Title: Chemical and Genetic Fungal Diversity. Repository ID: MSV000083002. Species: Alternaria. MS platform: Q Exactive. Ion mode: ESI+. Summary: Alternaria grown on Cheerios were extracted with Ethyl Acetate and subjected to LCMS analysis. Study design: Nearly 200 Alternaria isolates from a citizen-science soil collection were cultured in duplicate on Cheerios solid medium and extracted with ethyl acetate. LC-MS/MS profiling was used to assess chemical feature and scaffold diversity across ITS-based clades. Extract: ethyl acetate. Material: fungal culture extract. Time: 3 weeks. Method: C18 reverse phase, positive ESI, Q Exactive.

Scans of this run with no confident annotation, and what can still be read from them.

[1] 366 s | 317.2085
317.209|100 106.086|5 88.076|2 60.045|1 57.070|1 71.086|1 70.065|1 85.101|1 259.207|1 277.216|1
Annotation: By mass alone: 106.086 C4H12NO2+, 88.076 C4H10NO+, 85.101 C6H13+, 71.086 C5H11+, 70.065 C4H8N+, 60.045 C2H6NO+, 57.070 C4H9+.

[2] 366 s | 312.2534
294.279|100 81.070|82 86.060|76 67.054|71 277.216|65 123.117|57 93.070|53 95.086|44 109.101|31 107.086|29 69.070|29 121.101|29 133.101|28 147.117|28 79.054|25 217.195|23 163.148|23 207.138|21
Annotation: Ion formula C18H34NO3+; adduct and structure open. Estimated probability 0.98.
Annotated peaks: 277.216: C18H29O2+ loss of H2O + NH3 | 217.195: C16H25+ loss of C2H9NO3 | 163.148: C12H19+ | 147.117: C11H15+ | 133.101: C10H13+ | 123.117: C9H15+ | 109.101: C8H13+ | 107.086: C8H11+ | 95.086: C7H11+ | 93.070: C7H9+ | 81.070: C6H9+ | 79.054: C6H7+ | 69.070: C5H9+ | 67.054: C5H7+

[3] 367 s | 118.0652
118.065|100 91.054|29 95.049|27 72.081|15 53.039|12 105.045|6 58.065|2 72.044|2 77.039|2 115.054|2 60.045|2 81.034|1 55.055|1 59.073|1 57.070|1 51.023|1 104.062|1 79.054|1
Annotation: Ion formula C8H8N+; adduct and structure open.

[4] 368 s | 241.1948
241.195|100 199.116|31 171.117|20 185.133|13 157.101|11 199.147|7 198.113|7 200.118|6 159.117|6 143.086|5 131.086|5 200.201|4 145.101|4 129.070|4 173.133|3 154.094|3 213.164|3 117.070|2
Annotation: Ion formula C18H25+; adduct and structure open. Estimated probability 0.98.
Annotated peaks: 241.195: C18H25+ precursor | 213.164: C16H21+ loss of C2H4 | 185.133: C14H17+ loss of C4H8 | 173.133: C13H17+ loss of C5H8 | 171.117: C13H15+ loss of C5H10 | 159.117: C12H15+ loss of C6H10 | 157.101: C12H13+ loss of C6H12 | 145.101: C11H13+ loss of C7H12 | 143.086: C11H11+ loss of C7H14 | 131.086: C10H11+ | 129.070: C10H9+ | 117.070: C9H9+
Possible structures for C18H24 [M+H]+ (probability): octadeca-1,3,5,7,9,11,13-heptaene, C=CC=CC=CC=CC=CC=CC=CCCCC, p=0.07 | something else, p=0.93

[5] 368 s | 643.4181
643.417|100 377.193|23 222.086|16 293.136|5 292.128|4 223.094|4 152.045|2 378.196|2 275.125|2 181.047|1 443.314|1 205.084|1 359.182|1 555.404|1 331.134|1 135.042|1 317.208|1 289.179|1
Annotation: Ion C36H60NaO8+, likely [M+Na]+ of C36H60O8; structure open. Estimated probability 0.89.
Annotated peaks: 643.417: C36H60NaO8+ precursor | 443.314: C26H44NaO4+ | 377.193: C19H30NaO6+ | 293.136: C14H22NaO5+ | 292.128: C14H21NaO5+• | 275.125: C14H20NaO4+ | 223.094: C10H16NaO4+ | 205.084: C10H14NaO3+ | 181.047: C7H10NaO4+

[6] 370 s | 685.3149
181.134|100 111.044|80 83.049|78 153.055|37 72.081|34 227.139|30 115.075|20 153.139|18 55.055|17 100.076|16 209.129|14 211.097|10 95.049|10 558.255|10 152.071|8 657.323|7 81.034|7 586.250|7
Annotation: By mass alone: 153.139 C9H17N2+, 153.055 C8H9O3+, 152.071 C8H10NO2+, 115.075 C6H11O2+, 111.044 C6H7O2+, 100.076 C5H10NO+, 95.049 C6H7O+, 83.049 C5H7O+, 81.034 C5H5O+, 72.081 C4H10N+, 55.055 C4H7+.

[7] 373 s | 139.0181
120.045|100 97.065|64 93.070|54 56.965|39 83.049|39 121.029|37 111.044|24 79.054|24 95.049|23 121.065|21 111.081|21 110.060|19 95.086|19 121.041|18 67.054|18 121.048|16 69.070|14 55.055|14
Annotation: Reads as calcium adduct ion (CaC4H7N2O+). This scan alone may not settle the call. Estimated probability 0.77.

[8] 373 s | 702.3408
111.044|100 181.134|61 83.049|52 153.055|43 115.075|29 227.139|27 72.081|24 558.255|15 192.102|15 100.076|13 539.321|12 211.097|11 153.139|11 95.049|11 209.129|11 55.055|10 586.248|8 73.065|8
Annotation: Candidate ion formulas, none certain: C40H52N3O4S2+ (score 0.46, explains 100%); C27H52N5O16+ (score 0.38, explains 96%); C30H53N3NaO14+ (score 0.09, explains 100%). By mass alone: 153.139 C9H17N2+, 153.055 C8H9O3+, 115.075 C6H11O2+, 111.044 C6H7O2+, 100.076 C5H10NO+, 95.049 C6H7O+, 83.049 C5H7O+, 73.065 C4H9O+, 72.081 C4H10N+, 55.055 C4H7+.
